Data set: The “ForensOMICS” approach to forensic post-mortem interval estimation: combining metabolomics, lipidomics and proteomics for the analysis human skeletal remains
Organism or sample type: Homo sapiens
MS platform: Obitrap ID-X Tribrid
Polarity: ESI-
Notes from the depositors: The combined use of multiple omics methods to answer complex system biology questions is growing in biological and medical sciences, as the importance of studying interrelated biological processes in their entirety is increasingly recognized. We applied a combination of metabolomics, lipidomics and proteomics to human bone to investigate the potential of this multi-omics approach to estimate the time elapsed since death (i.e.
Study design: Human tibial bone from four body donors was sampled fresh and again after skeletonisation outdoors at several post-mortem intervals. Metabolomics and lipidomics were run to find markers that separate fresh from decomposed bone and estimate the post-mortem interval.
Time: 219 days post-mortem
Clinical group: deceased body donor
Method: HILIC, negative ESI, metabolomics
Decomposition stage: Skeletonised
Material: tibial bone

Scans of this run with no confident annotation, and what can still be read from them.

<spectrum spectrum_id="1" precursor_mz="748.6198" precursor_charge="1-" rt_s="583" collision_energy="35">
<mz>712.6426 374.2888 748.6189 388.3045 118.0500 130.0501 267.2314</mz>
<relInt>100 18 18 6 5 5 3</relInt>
<assignment>"C43H86NO6- (loss of HCl)" "C20H40NO5-" "precursor" "C21H42NO5-" "C4H8NO3-" "C5H8NO3-" ""</assignment>
</spectrum>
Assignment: A weak lead: Cer 43:0;O5, C43H87NO6, [M+Cl]-.

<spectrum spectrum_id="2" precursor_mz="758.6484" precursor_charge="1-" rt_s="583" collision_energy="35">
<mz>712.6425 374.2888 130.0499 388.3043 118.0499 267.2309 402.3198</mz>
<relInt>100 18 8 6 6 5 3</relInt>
<assignment>"C43H86NO6- (loss of CH2O2)" "C20H40NO5-" "C5H8NO3-" "C21H42NO5-" "C4H8NO3-" "C17H31O2-" ""</assignment>
</spectrum>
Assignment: Best ion formula, uncertain: C44H88NO8-. Likely class: Sphingolipids.

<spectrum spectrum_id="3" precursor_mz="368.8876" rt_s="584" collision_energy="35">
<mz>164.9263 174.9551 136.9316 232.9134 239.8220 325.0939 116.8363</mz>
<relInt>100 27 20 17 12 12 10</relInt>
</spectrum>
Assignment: Reads as inorganic or metal-containing ion. The spectrum may be mixed.

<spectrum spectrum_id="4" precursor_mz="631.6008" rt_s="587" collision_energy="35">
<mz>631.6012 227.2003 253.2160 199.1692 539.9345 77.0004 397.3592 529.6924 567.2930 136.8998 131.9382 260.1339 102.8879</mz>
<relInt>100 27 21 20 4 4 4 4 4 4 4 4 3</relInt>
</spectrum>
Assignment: Formula candidates: C42H79O3-, score 0.68; C37H79N2O5-, score 0.15. The first would be C42H80O3 as [M-H]-. Under C42H79O3-: main product ions: 253.2160 C16H29O2-, 227.2003 C14H27O2-, 199.1692 C12H23O2-.

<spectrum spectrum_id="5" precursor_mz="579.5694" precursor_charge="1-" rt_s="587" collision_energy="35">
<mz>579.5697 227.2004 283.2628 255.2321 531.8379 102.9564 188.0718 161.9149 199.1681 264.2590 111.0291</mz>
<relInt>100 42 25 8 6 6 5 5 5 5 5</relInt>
<assignment>"precursor" "C14H27O2-" "C18H35O2-" "C16H31O2-" "" "" "" "" "C12H23O2-" "" ""</assignment>
</spectrum>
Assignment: Likely formula C38H76O3 ([M-H]-, ion C38H75O3-). Likely class: Fatty Acyls.
Chance of each structure for C38H76O3 [M-H]-: 0.04 20-hydroxyicosyl octadecanoate, CCCCCCCCCCCCCCCCCC(=O)OCCCCCCCCCCCCCCCCCCCCO | 0.04 12-hydroxyoctadecyl icosanoate, CCCCCCCCCCCCCCCCCCCC(=O)OCCCCCCCCCCCC(O)CCCCCC | 0.04 CCCCCCCCCCCC(=O)OCCCCCCCCCCCCCCCCCC(O)CCCCCCCC (in silico) | 0.04 CCCCCCCCCCCCCC(=O)OCCCCCCCCCCCCCCCCCCCCCCCCO (in silico) | 0.84 something else

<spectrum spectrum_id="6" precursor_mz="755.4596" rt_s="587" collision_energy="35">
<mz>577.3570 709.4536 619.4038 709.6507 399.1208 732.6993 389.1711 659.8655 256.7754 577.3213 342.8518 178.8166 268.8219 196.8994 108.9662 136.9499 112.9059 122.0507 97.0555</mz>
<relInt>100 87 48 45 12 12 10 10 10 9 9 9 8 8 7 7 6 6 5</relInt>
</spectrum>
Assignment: Formula candidates: C40H67O13-, score 0.37. Neutral losses: CH2O2 to 709.4536. The spectrum may be mixed.

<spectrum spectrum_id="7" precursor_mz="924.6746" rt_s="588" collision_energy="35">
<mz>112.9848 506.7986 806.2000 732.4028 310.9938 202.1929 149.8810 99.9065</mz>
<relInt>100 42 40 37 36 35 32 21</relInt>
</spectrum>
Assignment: Best ion formula, uncertain: C50H95NNaO12-. This ion alone may not settle the call.

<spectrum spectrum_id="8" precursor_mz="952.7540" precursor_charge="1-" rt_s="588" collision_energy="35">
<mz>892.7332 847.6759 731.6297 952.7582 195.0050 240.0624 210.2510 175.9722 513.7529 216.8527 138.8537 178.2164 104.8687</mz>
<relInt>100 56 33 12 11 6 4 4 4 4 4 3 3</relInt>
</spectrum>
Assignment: Best ion formula, uncertain: C63H99O6-. The selected precursor is its M+1 isotope peak.

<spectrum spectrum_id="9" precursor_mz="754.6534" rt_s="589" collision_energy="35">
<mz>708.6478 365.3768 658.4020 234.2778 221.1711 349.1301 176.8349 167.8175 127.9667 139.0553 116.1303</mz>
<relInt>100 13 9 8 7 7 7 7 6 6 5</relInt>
<assignment>"C44H86NO5- (loss of CH2O2)" "C25H49O-" "" "" "" "" "" "" "" "C11H7-" ""</assignment>
</spectrum>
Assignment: Best ion formula, uncertain: C45H88NO7-. The spectrum may be mixed.

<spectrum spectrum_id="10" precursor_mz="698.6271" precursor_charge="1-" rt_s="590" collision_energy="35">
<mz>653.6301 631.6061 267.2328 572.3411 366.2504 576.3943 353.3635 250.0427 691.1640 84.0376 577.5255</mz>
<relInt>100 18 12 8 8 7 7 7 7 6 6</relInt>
<assignment>"" "" "C17H31O2-" "" "" "" "" "" "" "" ""</assignment>
</spectrum>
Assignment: Likely formula C41H83NO4 ([M+HCOO]-, ion C42H84NO6-). Likely class: Sphingolipids. A better scan would help confirm this.

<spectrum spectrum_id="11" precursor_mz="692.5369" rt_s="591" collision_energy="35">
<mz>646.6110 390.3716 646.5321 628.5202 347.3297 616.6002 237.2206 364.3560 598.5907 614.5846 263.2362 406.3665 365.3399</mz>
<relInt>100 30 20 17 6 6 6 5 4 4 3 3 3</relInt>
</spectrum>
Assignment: Reads as inorganic or metal-containing ion. A better scan would help confirm this. The spectrum may be mixed.

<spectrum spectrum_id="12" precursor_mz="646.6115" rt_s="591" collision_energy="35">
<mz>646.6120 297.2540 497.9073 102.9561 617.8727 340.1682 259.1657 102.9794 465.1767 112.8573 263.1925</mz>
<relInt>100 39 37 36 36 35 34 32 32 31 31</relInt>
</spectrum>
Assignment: Composition C42H80NO3-; not identified further. A better scan would help confirm this. Much of the strong signal is not assigned to this ion. The spectrum may be mixed.

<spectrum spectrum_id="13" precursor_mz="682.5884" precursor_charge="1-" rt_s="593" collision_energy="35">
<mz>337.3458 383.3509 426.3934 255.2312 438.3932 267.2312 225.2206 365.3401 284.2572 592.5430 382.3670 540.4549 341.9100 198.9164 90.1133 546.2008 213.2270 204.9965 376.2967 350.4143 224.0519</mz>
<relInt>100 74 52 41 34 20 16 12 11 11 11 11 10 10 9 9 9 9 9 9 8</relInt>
<assignment>"C23H45O-" "C24H47O3-" "C26H52NO3-" "C16H31O2-" "C27H52NO3-" "C17H31O2-" "C15H29O-" "C24H45O2-" "C17H34NO2-" "" "C24H48NO2-" "C33H63ClNO2-" "" "" "" "" "" "" "C21H43ClNO2-" "" ""</assignment>
</spectrum>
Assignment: Best ion formula, uncertain: C42H81ClNO3-. This ion alone may not settle the call.

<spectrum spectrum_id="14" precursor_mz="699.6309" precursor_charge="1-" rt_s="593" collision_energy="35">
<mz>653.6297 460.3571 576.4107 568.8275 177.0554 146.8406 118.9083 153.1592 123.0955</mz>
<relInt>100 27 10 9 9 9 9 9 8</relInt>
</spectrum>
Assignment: Likely the lipid Cer 41:0;O3 (C41H83NO4, [M+HCOO]-). The selected precursor is its M+1 isotope peak.

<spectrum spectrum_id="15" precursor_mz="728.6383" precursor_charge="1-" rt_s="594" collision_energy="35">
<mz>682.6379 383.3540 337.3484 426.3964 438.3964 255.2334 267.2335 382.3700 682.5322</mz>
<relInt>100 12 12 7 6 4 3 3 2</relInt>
<assignment>"C42H84NO5- (loss of CH2O2)" "" "C23H45O-" "C26H52NO3-" "C27H52NO3-" "" "" "" ""</assignment>
</spectrum>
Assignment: Likely formula C42H85NO5 ([M+HCOO]-, ion C43H86NO7-). Likely class: Sphingolipids.

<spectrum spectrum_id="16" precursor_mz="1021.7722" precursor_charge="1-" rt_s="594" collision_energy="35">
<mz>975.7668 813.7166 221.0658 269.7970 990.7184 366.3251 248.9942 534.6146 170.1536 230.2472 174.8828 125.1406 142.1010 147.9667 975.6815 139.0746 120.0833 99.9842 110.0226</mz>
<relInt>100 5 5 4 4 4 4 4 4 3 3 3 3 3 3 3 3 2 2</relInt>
<assignment>"C55H107O13- (loss of CH2O2)" "C49H97O8-" "C8H13O7-" "" "" "" "" "" "" "" "" "" "" "" "" "" "" "" ""</assignment>
</spectrum>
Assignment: Best ion formula, uncertain: C56H109O15-.
